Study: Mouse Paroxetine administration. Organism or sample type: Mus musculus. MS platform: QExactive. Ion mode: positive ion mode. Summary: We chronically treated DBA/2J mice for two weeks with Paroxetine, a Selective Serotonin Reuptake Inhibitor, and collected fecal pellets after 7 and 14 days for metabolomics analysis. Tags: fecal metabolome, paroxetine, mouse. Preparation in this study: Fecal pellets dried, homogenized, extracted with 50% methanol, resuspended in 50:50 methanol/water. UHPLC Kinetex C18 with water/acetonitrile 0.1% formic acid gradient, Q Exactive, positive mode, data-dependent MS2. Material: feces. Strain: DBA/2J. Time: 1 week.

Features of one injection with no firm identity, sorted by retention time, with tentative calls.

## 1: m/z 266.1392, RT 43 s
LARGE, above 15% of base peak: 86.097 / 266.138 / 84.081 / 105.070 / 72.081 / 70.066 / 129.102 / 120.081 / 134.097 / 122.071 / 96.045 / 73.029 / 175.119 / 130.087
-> Tentative composition C14H20NO4+. Another ion of the same compound would help confirm this. (p = 0.89).
Assigned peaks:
- 266.138 C14H20NO4+ (precursor)
- 134.097 C9H12N+
- 130.087 C6H12NO2+
- 105.070 C8H9+
- 96.045 C5H6NO+
- 86.097 C5H12N+
- 84.081 C5H10N+
- 73.029 C3H5O2+
- 72.081 C4H10N+
- 70.066 C4H8N+

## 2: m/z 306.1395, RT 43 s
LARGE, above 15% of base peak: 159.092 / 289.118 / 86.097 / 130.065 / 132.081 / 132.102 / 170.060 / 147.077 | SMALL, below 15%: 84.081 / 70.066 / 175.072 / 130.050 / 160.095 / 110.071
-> By mass alone: 159.092 C10H11N2+, 147.077 C5H11N2O3+, 130.050 C5H8NO3+, 86.097 C5H12N+, 84.081 C5H10N+, 70.066 C4H8N+. Often a marker: 159.092 (tryptophan immonium), 86.097 (leucine or isoleucine immonium); isomers are possible.

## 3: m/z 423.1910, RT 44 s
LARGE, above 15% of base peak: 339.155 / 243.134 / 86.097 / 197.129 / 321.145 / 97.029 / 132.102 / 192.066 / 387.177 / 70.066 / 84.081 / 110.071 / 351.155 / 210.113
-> By mass alone: 86.097 C5H12N+, 84.081 C5H10N+, 70.066 C4H8N+. Often a marker: 86.097 (leucine or isoleucine immonium), 84.081 (lysine or pipecolate immonium), 70.066 (proline immonium); isomers are possible.

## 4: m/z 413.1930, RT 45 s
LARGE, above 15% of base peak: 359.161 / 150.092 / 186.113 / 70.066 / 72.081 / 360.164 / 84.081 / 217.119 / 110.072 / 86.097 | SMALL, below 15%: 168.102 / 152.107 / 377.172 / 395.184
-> Losses from the precursor: H2O to 395.184, 2 H2O to 377.172, 3 H2O to 359.161. By mass alone: 86.097 C5H12N+, 84.081 C5H10N+, 72.081 C4H10N+, 70.066 C4H8N+. Often a marker: 86.097 (leucine or isoleucine immonium), 84.081 (lysine or pipecolate immonium), 70.066 (proline immonium); isomers are possible. Formula candidates: C19H29N2O8+, score 0.43.

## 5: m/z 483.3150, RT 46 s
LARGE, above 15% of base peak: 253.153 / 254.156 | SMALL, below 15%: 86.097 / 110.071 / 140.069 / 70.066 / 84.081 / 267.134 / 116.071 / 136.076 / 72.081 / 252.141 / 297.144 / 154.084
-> Tentative composition C22H44N4NaO6+. Class: Carboxylic acids and derivatives. (p = 0.88).
Assigned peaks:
- 297.144 C12H22N2NaO5+
- 140.069 C5H11NNaO2+
- 136.076 C8H10NO+
- 116.071 C5H10NO2+
- 110.071 C5H8N3+
- 86.097 C5H12N+
- 84.081 C5H10N+
- 72.081 C4H10N+
- 70.066 C4H8N+

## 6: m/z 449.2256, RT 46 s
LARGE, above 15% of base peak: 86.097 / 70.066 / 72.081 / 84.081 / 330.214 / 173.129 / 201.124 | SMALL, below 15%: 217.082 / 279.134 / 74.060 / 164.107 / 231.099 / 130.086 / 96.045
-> Tentative composition C18H33N4O9+. (p = 0.59).
Assigned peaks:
- 231.099 C9H15N2O5+
- 217.082 C8H13N2O5+
- 201.124 C9H17N2O3+
- 173.129 C8H17N2O2+
- 164.107 C10H14NO+
- 130.086 C6H12NO2+
- 96.045 C5H6NO+
- 86.097 C5H12N+
- 84.081 C5H10N+
- 74.060 C3H8NO+
- 72.081 C4H10N+
- 70.066 C4H8N+

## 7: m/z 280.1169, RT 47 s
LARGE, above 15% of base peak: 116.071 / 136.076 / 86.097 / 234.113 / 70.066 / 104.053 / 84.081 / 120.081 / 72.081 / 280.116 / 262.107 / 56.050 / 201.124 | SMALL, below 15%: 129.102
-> Tentative composition C14H18NO5+. This scan alone may not settle the call. (p = 0.85).
Assigned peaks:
- 280.116 C14H18NO5+ (precursor)
- 262.107 C14H16NO4+ (H2O lost)
- 234.113 C13H16NO3+ (CH2O2 lost)
- 136.076 C8H10NO+
- 116.071 C5H10NO2+
- 86.097 C5H12N+
- 84.081 C5H10N+
- 72.081 C4H10N+
- 70.066 C4H8N+
- 56.050 C3H6N+

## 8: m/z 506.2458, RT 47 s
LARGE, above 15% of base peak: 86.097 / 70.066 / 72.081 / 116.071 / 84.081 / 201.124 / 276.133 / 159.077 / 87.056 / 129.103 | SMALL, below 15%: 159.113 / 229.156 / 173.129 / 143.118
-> By mass alone: 116.071 C5H10NO2+, 87.056 C3H7N2O+, 86.097 C5H12N+, 84.081 C5H10N+, 72.081 C4H10N+, 70.066 C4H8N+. Often a marker: 86.097 (leucine or isoleucine immonium), 84.081 (lysine or pipecolate immonium), 70.066 (proline immonium); isomers are possible.

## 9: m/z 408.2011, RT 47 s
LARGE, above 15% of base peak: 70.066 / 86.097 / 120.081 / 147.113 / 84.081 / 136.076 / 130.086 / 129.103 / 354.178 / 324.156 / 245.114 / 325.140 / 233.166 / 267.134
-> By mass alone: 86.097 C5H12N+, 84.081 C5H10N+, 70.066 C4H8N+. Often a marker: 86.097 (leucine or isoleucine immonium), 84.081 (lysine or pipecolate immonium), 70.066 (proline immonium); isomers are possible.

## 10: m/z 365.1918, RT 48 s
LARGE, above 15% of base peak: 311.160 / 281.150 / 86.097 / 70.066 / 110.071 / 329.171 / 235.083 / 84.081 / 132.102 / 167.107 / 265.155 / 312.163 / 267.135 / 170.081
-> C15H29N2O8+; most likely C15H28N2O8 as [M+H]+. No structure assigned. (p = 0.76).
Assigned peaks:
- 329.171 C15H25N2O6+ (2 H2O lost)
- 311.160 C15H23N2O5+ (3 H2O lost)
- 281.150 C14H21N2O4+ (CH8O4 lost)
- 267.135 C13H19N2O4+ (C2H10O4 lost)
- 265.155 C14H21N2O3+
- 235.083 C9H15O7+
- 170.081 C8H12NO3+
- 167.107 C10H15O2+
- 132.102 C6H14NO2+
- 86.097 C5H12N+
- 84.081 C5H10N+
- 70.066 C4H8N+

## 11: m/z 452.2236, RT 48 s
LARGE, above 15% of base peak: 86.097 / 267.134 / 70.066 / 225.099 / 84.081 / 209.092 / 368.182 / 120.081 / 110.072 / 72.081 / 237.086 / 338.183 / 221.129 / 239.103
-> By mass alone: 86.097 C5H12N+, 84.081 C5H10N+, 72.081 C4H10N+, 70.066 C4H8N+. Often a marker: 86.097 (leucine or isoleucine immonium), 84.081 (lysine or pipecolate immonium), 70.066 (proline immonium); isomers are possible.

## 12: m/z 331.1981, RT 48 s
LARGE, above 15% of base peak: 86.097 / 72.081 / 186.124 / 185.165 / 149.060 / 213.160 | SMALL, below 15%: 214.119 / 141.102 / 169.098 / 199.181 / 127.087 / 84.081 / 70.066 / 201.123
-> [M+H]+ of C14H26N4O5; a weak lead is Asn-Val-Val, CC(C)C(NC(=O)C(NC(=O)C(N)CC(N)=O)C(C)C)C(=O)O or something close to it. Class: Polypeptides. (p = 0.52).
Assigned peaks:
- 214.119 C9H16N3O3+
- 213.160 C11H21N2O2+
- 201.123 C9H17N2O3+
- 199.181 C11H23N2O+
- 186.124 C8H16N3O2+
- 185.165 C10H21N2O+
- 169.098 C8H13N2O2+
- 149.060 C9H9O2+
- 141.102 C7H13N2O+
- 127.087 C6H11N2O+
- 86.097 C5H12N+
- 84.081 C5H10N+
- 72.081 C4H10N+
- 70.066 C4H8N+
Structure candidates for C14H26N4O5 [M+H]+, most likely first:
- Asn-Val-Val, CC(C)C(NC(=O)C(NC(=O)C(N)CC(N)=O)C(C)C)C(=O)O, p=0.37
- not listed, p=0.63

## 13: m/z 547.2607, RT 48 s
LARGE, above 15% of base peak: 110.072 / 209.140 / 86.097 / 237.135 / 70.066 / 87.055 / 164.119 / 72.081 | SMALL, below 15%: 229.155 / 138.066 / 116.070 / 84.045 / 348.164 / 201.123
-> By mass alone: 116.070 C5H10NO2+, 87.055 C3H7N2O+, 86.097 C5H12N+, 84.045 C4H6NO+, 72.081 C4H10N+, 70.066 C4H8N+. Often a marker: 86.097 (leucine or isoleucine immonium), 70.066 (proline immonium); isomers are possible.

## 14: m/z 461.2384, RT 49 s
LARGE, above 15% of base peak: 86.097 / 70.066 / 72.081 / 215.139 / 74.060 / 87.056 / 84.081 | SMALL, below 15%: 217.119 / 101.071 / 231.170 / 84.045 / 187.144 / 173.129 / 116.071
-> Tentative composition C21H34N4NaO6+. Another ion of the same compound would help confirm this. (p = 0.62).
Assigned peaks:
- 231.170 C11H23N2O3+
- 215.139 C10H19N2O3+
- 187.144 C9H19N2O2+
- 173.129 C8H17N2O2+
- 116.071 C5H10NO2+
- 101.071 C4H9N2O+
- 87.056 C3H7N2O+
- 86.097 C5H12N+
- 84.081 C5H10N+
- 84.045 C4H6NO+
- 74.060 C3H8NO+
- 72.081 C4H10N+
- 70.066 C4H8N+

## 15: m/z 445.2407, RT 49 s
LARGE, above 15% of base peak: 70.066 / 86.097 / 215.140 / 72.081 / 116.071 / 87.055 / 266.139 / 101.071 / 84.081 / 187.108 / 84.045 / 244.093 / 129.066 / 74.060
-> By mass alone: 129.066 C5H9N2O2+, 116.071 C5H10NO2+, 101.071 C4H9N2O+, 87.055 C3H7N2O+, 86.097 C5H12N+, 84.081 C5H10N+, 84.045 C4H6NO+, 74.060 C3H8NO+, 72.081 C4H10N+, 70.066 C4H8N+. Often a marker: 86.097 (leucine or isoleucine immonium), 84.081 (lysine or pipecolate immonium), 84.045 (glutamate or glutamine fragment); isomers are possible.

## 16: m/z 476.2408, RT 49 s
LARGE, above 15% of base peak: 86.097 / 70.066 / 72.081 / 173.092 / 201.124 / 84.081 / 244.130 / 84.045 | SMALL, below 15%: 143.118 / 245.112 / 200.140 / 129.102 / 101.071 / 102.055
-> By mass alone: 102.055 C4H8NO2+, 101.071 C4H9N2O+, 86.097 C5H12N+, 84.081 C5H10N+, 84.045 C4H6NO+, 72.081 C4H10N+, 70.066 C4H8N+. Often a marker: 86.097 (leucine or isoleucine immonium), 84.081 (lysine or pipecolate immonium), 84.045 (glutamate or glutamine fragment); isomers are possible.

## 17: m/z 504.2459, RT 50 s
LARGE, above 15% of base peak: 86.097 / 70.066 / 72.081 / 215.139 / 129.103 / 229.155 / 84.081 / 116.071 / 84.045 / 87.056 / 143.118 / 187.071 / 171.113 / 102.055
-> By mass alone: 143.118 C7H15N2O+, 116.071 C5H10NO2+, 102.055 C4H8NO2+, 87.056 C3H7N2O+, 86.097 C5H12N+, 84.081 C5H10N+, 84.045 C4H6NO+, 72.081 C4H10N+, 70.066 C4H8N+. Often a marker: 86.097 (leucine or isoleucine immonium), 84.081 (lysine or pipecolate immonium), 84.045 (glutamate or glutamine fragment); isomers are possible.

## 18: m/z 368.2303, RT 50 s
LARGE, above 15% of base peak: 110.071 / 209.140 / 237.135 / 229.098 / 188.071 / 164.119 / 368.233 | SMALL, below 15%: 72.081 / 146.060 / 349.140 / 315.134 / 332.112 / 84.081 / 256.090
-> C17H30N5O4+; most likely C17H29N5O4 as [M+H]+. No structure assigned. (p = 0.94).
Assigned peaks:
- 368.233 C17H30N5O4+ (precursor)
- 237.135 C11H17N4O2+
- 209.140 C10H17N4O+
- 188.071 C11H10NO2+
- 164.119 C9H14N3+
- 146.060 C9H8NO+
- 110.071 C5H8N3+
- 84.081 C5H10N+
- 72.081 C4H10N+
Structure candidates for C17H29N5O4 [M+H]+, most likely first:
- CCC(C)C(NC(=O)C(NC(=O)C(N)Cc1cnc[nH]1)C(C)C)C(=O)O, p=0.17
- CC(C)CC(NC(=O)C(NC(=O)C(N)Cc1cnc[nH]1)C(C)C)C(=O)O, p=0.06
- not listed, p=0.77

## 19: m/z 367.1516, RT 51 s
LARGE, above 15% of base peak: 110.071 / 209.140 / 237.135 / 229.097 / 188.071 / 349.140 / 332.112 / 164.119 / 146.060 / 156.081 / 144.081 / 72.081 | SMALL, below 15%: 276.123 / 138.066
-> Tentative composition C17H23N2O7+. This scan alone may not settle the call. (p = 0.58).
Assigned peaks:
- 349.140 C17H21N2O6+ (H2O lost)
- 332.112 C17H18NO6+ (H2O + NH3 lost)
- 276.123 C15H18NO4+ (C2H5NO3 lost)
- 229.097 C13H13N2O2+
- 209.140 C12H19NO2+•
- 188.071 C11H10NO2+
- 156.081 C11H10N+
- 146.060 C9H8NO+
- 144.081 C10H10N+
- 72.081 C4H10N+

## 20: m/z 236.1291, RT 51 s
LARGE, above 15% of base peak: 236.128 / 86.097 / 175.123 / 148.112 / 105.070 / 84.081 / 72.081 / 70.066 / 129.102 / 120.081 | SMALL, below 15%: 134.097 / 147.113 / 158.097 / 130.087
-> Tentative composition C13H18NO3+. (p = 0.55).
Assigned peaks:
- 236.128 C13H18NO3+ (precursor)
- 158.097 C11H12N+ (C2H6O3 lost)
- 148.112 C10H14N+ (C3H4O3 lost)
- 134.097 C9H12N+
- 130.087 C6H12NO2+
- 105.070 C8H9+
- 86.097 C5H12N+
- 84.081 C5H10N+
- 72.081 C4H10N+
- 70.066 C4H8N+

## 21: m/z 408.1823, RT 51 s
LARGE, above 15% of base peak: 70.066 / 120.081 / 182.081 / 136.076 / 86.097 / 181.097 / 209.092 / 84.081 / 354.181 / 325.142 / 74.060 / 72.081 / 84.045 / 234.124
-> By mass alone: 86.097 C5H12N+, 84.081 C5H10N+, 84.045 C4H6NO+, 74.060 C3H8NO+, 72.081 C4H10N+, 70.066 C4H8N+. Often a marker: 86.097 (leucine or isoleucine immonium), 84.081 (lysine or pipecolate immonium), 84.045 (glutamate or glutamine fragment); isomers are possible.

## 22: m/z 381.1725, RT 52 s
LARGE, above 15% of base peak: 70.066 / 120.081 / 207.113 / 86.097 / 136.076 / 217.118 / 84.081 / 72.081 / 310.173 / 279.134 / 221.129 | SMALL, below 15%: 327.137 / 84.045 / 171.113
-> By mass alone: 86.097 C5H12N+, 84.081 C5H10N+, 84.045 C4H6NO+, 72.081 C4H10N+, 70.066 C4H8N+. Often a marker: 86.097 (leucine or isoleucine immonium), 84.081 (lysine or pipecolate immonium), 70.066 (proline immonium); isomers are possible.

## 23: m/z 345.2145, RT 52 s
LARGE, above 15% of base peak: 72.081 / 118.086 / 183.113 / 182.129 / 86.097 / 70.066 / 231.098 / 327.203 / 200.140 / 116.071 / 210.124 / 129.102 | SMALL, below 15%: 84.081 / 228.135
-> [M+H]+ of C15H28N4O5; a weak lead is Gln-Val-Val, CC(C)C(NC(=O)C(NC(=O)C(N)CCC(N)=O)C(C)C)C(=O)O or something close to it. (p = 0.51).
Assigned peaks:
- 327.203 C15H27N4O4+ (H2O lost)
- 231.098 C9H15N2O5+
- 228.135 C10H18N3O3+
- 210.124 C10H16N3O2+
- 200.140 C9H18N3O2+
- 183.113 C9H15N2O2+
- 182.129 C9H16N3O+
- 118.086 C5H12NO2+
- 116.071 C5H10NO2+
- 86.097 C5H12N+
- 84.081 C5H10N+
- 72.081 C4H10N+
- 70.066 C4H8N+
Structure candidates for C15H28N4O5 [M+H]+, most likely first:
- Gln-Val-Val, CC(C)C(NC(=O)C(NC(=O)C(N)CCC(N)=O)C(C)C)C(=O)O, p=0.39
- not listed, p=0.61

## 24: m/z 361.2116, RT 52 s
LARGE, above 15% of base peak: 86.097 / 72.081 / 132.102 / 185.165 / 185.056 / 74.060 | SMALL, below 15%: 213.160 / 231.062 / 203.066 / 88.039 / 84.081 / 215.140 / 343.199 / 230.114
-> Formula candidates: C20H29N2O4+, score 0.63. If right, neutral C20H28N2O4, [M+H]+. Assuming C20H29N2O4+: fragments: 215.140 C10H19N2O3+, 213.160 C11H21N2O2+, 185.165 C10H21N2O+, 185.056 C7H9N2O4+, 132.102 C6H14NO2+, 88.039 C3H6NO2+, 86.097 C5H12N+, 84.081 C5H10N+, 74.060 C3H8NO+, 72.081 C4H10N+.

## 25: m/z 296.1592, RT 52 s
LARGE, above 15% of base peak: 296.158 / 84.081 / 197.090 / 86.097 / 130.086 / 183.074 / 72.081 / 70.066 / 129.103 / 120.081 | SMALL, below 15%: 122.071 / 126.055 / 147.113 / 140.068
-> Tentative composition C12H23N3NaO4+. Another ion of the same compound would help confirm this. (p = 0.62).
Assigned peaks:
- 296.158 C12H23N3NaO4+ (precursor)
- 197.090 C7H14N2NaO3+ (C5H9NO lost)
- 183.074 C6H12N2NaO3+
- 147.113 C6H15N2O2+
- 140.068 C5H11NNaO2+
- 130.086 C6H12NO2+
- 126.055 C6H8NO2+
- 122.071 C6H8N3+
- 86.097 C5H12N+
- 84.081 C5H10N+
- 72.081 C4H10N+
- 70.066 C4H8N+

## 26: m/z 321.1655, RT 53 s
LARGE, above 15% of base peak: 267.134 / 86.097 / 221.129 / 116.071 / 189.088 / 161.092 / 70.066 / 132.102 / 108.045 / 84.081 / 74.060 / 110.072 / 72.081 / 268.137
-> C13H25N2O7+; most likely C13H24N2O7 as [M+H]+. No structure assigned. This scan alone may not settle the call. (p = 0.86).
Assigned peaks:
- 267.134 C13H19N2O4+ (3 H2O lost)
- 221.129 C12H17N2O2+
- 189.088 C7H13N2O4+
- 161.092 C6H13N2O3+
- 132.102 C6H14NO2+
- 116.071 C5H10NO2+
- 108.045 C6H6NO+
- 86.097 C5H12N+
- 84.081 C5H10N+
- 74.060 C3H8NO+
- 72.081 C4H10N+
- 70.066 C4H8N+

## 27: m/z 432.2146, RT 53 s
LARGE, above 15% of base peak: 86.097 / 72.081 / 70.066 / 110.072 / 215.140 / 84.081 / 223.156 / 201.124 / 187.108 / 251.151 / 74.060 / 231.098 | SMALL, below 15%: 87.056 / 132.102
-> By mass alone: 87.056 C3H7N2O+, 86.097 C5H12N+, 84.081 C5H10N+, 74.060 C3H8NO+, 72.081 C4H10N+, 70.066 C4H8N+. Often a marker: 86.097 (leucine or isoleucine immonium), 84.081 (lysine or pipecolate immonium), 70.066 (proline immonium); isomers are possible.

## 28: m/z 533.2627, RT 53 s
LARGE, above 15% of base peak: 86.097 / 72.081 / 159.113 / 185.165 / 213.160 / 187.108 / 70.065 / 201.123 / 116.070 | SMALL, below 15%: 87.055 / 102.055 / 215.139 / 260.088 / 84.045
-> By mass alone: 116.070 C5H10NO2+, 102.055 C4H8NO2+, 87.055 C3H7N2O+, 86.097 C5H12N+, 84.045 C4H6NO+, 72.081 C4H10N+, 70.065 C4H8N+. Often a marker: 86.097 (leucine or isoleucine immonium), 70.065 (proline immonium); isomers are possible.

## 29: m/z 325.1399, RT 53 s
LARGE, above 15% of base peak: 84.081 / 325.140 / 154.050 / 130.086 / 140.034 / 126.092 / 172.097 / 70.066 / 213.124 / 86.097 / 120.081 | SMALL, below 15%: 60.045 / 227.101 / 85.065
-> By mass alone: 140.034 C6H6NO3+, 86.097 C5H12N+, 84.081 C5H10N+, 70.066 C4H8N+, 60.045 C2H6NO+. Often a marker: 86.097 (leucine or isoleucine immonium), 84.081 (lysine or pipecolate immonium), 70.066 (proline immonium); isomers are possible. Formula candidates: C15H21N2O6+, score 0.31.
